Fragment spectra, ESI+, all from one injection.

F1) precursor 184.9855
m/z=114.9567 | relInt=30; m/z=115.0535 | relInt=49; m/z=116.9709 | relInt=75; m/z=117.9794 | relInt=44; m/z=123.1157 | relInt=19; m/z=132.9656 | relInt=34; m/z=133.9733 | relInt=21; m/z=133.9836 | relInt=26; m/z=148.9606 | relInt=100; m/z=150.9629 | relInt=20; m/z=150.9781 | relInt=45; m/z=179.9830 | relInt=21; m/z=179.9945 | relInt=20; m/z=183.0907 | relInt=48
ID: Likely inorganic or metal-containing ion. Estimated probability 0.65. It comes off at 14.4 min.

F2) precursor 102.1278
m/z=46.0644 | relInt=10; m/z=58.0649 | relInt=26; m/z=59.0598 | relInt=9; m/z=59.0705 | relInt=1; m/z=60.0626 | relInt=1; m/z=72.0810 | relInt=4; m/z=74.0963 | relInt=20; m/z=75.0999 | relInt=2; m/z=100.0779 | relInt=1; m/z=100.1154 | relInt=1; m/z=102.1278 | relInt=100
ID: Likely Triethylamine, CCN(CC)CC (C6H15N, [M+H]+). Likely class: Organonitrogen compounds. Estimated probability 0.82. It comes off at 14.4 min.
Annotated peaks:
- 46.0644 C2H8N+
- 58.0649 C3H8N+
- 72.0810 C4H10N+
- 74.0963 C4H12N+
- 102.1278 precursor
Possible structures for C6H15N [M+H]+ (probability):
- 0.82 Triethylamine, CCN(CC)CC
- 0.18 something else

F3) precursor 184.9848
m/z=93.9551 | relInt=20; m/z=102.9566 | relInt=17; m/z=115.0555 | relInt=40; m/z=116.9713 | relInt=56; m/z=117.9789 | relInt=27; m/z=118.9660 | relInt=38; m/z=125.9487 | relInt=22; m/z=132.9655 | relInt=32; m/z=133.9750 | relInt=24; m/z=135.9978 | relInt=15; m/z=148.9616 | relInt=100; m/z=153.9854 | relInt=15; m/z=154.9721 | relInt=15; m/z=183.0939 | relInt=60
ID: Likely inorganic or metal-containing ion. Estimated probability 0.65. It comes off at 14.4 min.

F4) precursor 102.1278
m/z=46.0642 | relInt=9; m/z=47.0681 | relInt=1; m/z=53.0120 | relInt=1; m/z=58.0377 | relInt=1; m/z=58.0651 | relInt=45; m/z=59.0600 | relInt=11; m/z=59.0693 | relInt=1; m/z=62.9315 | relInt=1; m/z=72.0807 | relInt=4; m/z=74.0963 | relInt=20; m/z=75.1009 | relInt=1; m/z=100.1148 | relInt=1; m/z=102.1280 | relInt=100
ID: Likely Triethylamine, CCN(CC)CC (C6H15N, [M+H]+). Likely class: Organonitrogen compounds. Estimated probability 0.82. It comes off at 14.5 min.
Annotated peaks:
- 46.0642 C2H8N+
- 58.0651 C3H8N+
- 72.0807 C4H10N+
- 74.0963 C4H12N+
- 102.1280 precursor
Possible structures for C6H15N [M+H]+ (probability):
- 0.82 Triethylamine, CCN(CC)CC
- 0.18 something else

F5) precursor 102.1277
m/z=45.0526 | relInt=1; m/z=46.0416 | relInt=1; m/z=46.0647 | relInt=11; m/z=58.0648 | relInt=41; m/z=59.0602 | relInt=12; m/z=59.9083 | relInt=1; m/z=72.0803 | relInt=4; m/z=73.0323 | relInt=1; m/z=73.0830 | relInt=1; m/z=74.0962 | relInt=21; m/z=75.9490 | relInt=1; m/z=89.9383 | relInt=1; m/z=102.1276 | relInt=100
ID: Likely Triethylamine, CCN(CC)CC (C6H15N, [M+H]+). Likely class: Organonitrogen compounds. Estimated probability 0.82. It comes off at 14.5 min.
Annotated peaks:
- 46.0647 C2H8N+
- 58.0648 C3H8N+
- 72.0803 C4H10N+
- 74.0962 C4H12N+
- 102.1276 precursor
Possible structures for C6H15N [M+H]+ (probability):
- 0.82 Triethylamine, CCN(CC)CC
- 0.18 something else

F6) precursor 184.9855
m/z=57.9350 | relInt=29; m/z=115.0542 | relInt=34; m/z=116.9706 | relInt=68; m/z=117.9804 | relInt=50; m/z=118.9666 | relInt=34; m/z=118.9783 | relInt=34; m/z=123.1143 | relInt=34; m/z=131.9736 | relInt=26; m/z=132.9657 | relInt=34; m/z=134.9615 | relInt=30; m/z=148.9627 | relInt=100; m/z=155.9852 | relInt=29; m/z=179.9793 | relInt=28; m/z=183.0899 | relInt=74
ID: Likely inorganic or metal-containing ion. Estimated probability 0.65. It comes off at 14.5 min.

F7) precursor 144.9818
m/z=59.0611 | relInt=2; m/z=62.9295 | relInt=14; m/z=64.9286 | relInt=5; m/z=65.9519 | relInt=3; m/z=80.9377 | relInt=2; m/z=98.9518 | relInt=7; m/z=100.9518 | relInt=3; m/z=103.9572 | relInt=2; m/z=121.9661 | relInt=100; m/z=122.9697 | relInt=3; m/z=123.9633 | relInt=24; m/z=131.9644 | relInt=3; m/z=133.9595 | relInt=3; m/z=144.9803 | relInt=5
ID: Likely inorganic or metal-containing ion. Estimated probability 0.80. It comes off at 14.5 min.

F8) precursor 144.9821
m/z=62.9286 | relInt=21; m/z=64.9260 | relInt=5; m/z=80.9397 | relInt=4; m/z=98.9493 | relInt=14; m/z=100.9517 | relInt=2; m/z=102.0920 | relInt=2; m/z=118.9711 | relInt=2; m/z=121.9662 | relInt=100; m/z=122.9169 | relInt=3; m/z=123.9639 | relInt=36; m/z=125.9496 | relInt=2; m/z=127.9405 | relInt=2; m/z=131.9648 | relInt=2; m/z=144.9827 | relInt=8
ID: Likely inorganic or metal-containing ion. Estimated probability 0.80. It comes off at 14.5 min.

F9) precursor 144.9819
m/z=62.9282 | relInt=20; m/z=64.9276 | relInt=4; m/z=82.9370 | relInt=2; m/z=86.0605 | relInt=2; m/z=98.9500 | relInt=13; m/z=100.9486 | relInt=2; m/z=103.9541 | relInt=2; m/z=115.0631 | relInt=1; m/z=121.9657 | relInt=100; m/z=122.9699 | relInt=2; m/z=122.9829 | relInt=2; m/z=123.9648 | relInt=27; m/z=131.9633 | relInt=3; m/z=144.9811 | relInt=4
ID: Likely inorganic or metal-containing ion. Estimated probability 0.80. It comes off at 14.5 min.

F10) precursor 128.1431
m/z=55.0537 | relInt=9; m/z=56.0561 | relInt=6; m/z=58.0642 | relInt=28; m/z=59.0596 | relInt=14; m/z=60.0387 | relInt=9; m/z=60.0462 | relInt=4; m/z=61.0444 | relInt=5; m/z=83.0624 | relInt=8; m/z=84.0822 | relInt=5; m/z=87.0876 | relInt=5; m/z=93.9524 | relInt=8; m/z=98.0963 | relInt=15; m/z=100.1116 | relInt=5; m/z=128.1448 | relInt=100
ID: Likely formula C8H17N ([M+H]+, ion C8H18N+). It comes off at 14.5 min.

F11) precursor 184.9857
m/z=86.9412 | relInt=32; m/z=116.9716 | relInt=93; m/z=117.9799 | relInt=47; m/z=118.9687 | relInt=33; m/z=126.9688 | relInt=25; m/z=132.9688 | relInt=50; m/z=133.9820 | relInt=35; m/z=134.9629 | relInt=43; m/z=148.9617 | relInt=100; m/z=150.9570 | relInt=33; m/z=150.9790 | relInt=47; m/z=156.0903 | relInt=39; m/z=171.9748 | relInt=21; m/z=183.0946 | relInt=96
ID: Likely inorganic or metal-containing ion. Estimated probability 0.65. It comes off at 14.5 min.

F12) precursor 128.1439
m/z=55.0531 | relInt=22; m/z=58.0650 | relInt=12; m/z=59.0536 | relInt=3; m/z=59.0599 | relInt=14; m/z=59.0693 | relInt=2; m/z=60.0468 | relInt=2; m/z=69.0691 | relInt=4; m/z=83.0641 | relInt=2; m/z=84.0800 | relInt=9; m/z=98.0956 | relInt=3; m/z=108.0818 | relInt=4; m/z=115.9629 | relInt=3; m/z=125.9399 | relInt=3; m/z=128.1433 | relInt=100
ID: Ion formula C8H18N+; adduct and structure open. This scan alone may not settle the call. It comes off at 14.5 min.

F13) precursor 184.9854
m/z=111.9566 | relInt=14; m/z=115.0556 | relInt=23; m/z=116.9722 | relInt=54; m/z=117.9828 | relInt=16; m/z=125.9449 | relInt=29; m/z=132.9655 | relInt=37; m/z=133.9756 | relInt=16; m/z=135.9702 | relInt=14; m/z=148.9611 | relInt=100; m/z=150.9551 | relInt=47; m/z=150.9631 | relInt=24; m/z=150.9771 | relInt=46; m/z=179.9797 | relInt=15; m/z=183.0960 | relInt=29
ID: Likely inorganic or metal-containing ion. Estimated probability 0.65. It comes off at 14.5 min.

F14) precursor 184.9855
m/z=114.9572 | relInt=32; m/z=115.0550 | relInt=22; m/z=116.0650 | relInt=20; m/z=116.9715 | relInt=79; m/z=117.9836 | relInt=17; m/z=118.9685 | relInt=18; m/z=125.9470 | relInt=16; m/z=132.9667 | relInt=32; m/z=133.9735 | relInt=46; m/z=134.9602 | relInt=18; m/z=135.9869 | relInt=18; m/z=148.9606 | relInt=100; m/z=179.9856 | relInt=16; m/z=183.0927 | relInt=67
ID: Likely inorganic or metal-containing ion. Estimated probability 0.65. It comes off at 14.6 min.

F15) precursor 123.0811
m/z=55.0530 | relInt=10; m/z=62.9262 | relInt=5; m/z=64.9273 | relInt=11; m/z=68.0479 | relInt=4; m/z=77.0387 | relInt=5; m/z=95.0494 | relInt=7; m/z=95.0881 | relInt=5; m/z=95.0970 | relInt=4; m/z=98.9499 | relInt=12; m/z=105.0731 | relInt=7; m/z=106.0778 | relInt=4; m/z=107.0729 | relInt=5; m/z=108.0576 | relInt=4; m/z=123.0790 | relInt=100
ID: Neutral losses: C2H4 to 95.0494, C2H6O to 77.0387. It comes off at 14.6 min.

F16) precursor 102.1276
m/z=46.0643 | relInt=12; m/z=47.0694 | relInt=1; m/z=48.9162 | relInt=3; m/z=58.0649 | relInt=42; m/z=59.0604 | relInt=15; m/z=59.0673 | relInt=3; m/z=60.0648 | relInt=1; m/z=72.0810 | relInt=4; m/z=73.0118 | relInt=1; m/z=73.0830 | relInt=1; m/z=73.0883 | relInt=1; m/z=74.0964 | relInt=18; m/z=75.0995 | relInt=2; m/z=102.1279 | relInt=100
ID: Likely Triethylamine, CCN(CC)CC (C6H15N, [M+H]+). Estimated probability 0.82. It comes off at 14.6 min.
Annotated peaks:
- 46.0643 C2H8N+
- 58.0649 C3H8N+
- 72.0810 C4H10N+
- 74.0964 C4H12N+
- 102.1279 precursor
Possible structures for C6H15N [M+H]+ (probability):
- 0.82 Triethylamine, CCN(CC)CC
- 0.18 something else

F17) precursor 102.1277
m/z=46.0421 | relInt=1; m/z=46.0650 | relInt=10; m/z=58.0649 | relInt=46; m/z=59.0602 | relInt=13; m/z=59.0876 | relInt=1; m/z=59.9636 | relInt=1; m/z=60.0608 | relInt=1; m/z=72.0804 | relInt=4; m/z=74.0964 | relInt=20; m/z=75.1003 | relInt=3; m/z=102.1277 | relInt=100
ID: Likely Triethylamine, CCN(CC)CC (C6H15N, [M+H]+). Estimated probability 0.82. It comes off at 14.6 min.
Annotated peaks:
- 46.0650 C2H8N+
- 58.0649 C3H8N+
- 72.0804 C4H10N+
- 74.0964 C4H12N+
- 102.1277 precursor
Possible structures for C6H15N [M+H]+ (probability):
- 0.82 Triethylamine, CCN(CC)CC
- 0.18 something else

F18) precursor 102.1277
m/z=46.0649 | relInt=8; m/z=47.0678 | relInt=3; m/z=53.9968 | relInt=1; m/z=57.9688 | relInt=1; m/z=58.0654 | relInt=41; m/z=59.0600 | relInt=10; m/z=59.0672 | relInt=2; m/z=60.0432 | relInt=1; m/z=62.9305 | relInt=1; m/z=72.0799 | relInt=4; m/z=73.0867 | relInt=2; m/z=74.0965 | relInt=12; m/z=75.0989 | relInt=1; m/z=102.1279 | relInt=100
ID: Tentative composition C6H16N+. The call may need more than this one scan. Estimated probability 0.72. It comes off at 14.6 min.
Annotated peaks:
- 46.0649 C2H8N+
- 58.0654 C3H8N+
- 72.0799 C4H10N+
- 74.0965 C4H12N+
- 102.1279 precursor
Possible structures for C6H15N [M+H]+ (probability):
- 0.52 Triethylamine, CCN(CC)CC
- 0.48 something else

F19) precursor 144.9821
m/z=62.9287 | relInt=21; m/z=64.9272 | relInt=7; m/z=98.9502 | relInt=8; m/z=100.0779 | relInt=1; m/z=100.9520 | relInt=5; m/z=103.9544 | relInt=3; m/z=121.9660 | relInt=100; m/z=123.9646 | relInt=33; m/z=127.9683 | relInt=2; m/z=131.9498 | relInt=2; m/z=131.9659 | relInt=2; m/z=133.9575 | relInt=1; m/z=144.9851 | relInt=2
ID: Likely inorganic or metal-containing ion. Estimated probability 0.80. It comes off at 14.6 min.

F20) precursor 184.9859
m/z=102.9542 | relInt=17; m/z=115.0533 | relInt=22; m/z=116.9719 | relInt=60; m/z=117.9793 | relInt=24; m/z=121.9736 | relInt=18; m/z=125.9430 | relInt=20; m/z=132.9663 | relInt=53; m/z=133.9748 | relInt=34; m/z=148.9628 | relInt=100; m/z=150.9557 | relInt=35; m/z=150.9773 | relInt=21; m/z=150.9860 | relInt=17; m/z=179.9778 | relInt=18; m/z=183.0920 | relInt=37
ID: Likely inorganic or metal-containing ion. Estimated probability 0.65. It comes off at 14.7 min.

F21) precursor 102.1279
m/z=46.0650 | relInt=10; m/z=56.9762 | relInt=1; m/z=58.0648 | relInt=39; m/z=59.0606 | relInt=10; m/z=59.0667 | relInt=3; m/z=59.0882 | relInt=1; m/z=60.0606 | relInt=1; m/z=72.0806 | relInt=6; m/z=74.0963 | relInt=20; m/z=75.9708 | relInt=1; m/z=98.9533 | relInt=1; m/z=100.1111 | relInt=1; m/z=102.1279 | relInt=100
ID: Likely Triethylamine, CCN(CC)CC (C6H15N, [M+H]+). Estimated probability 0.82. It comes off at 14.7 min.
Annotated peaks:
- 46.0650 C2H8N+
- 58.0648 C3H8N+
- 72.0806 C4H10N+
- 74.0963 C4H12N+
- 102.1279 precursor
Possible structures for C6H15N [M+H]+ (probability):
- 0.82 Triethylamine, CCN(CC)CC
- 0.18 something else

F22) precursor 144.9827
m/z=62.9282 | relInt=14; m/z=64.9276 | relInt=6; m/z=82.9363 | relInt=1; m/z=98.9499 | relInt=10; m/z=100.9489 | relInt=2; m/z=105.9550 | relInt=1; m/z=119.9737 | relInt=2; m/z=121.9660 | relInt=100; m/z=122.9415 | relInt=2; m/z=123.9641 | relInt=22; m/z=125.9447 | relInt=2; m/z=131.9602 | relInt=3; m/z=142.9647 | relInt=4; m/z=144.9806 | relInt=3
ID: Likely inorganic or metal-containing ion. Estimated probability 0.80. It comes off at 14.7 min.

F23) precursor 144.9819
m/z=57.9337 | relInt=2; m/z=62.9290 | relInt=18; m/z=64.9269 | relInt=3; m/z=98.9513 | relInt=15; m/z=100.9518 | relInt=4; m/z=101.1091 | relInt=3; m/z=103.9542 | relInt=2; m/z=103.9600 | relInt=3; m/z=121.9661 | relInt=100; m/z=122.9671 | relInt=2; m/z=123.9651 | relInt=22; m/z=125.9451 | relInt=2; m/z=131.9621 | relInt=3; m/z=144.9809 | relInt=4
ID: Likely inorganic or metal-containing ion. Estimated probability 0.80. It comes off at 14.7 min.

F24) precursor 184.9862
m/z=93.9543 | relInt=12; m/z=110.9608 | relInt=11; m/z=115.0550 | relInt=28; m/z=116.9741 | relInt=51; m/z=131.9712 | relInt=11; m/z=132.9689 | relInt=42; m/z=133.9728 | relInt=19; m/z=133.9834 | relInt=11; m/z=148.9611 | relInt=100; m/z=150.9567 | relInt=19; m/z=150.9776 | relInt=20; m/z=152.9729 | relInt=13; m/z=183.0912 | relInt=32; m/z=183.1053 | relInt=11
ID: Likely inorganic or metal-containing ion. This scan alone may not settle the call. Estimated probability 0.78. It comes off at 14.7 min.

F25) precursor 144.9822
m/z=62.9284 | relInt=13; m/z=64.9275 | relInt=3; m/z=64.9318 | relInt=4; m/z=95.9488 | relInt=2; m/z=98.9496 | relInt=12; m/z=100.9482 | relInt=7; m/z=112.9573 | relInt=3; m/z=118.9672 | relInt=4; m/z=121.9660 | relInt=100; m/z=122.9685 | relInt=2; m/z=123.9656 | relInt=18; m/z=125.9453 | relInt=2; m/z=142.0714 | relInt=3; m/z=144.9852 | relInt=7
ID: Likely inorganic or metal-containing ion. Estimated probability 0.80. It comes off at 14.7 min.

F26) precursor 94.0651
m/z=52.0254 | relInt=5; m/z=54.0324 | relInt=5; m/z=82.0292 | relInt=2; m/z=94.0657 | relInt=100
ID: Tentative composition C6H8N+. It comes off at 14.7 min.

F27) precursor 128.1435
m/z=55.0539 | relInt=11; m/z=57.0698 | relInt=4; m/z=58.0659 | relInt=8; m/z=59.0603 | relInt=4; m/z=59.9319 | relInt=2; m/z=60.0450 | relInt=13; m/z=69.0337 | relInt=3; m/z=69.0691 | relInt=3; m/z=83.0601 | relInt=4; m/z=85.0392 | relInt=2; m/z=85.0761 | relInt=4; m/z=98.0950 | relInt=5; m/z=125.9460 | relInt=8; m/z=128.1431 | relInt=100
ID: Ion formula C8H18N+; adduct and structure open. This scan alone may not settle the call. It comes off at 14.7 min.

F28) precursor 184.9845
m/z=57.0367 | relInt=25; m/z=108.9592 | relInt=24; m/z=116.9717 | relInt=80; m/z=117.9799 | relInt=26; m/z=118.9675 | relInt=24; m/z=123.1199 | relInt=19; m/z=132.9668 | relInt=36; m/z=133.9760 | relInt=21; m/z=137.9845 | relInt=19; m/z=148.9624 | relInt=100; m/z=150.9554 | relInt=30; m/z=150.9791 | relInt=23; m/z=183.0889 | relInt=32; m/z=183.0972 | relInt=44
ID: Likely inorganic or metal-containing ion. Estimated probability 0.65. It comes off at 14.7 min.

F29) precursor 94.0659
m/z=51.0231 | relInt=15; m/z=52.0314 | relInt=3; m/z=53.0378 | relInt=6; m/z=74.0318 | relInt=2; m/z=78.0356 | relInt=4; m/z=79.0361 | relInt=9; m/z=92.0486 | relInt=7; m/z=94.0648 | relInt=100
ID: No confident match or formula. It comes off at 14.7 min.

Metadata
Mass spectrometer: UHPLC-ESI-MS qTof
Run type: blank
Dataset: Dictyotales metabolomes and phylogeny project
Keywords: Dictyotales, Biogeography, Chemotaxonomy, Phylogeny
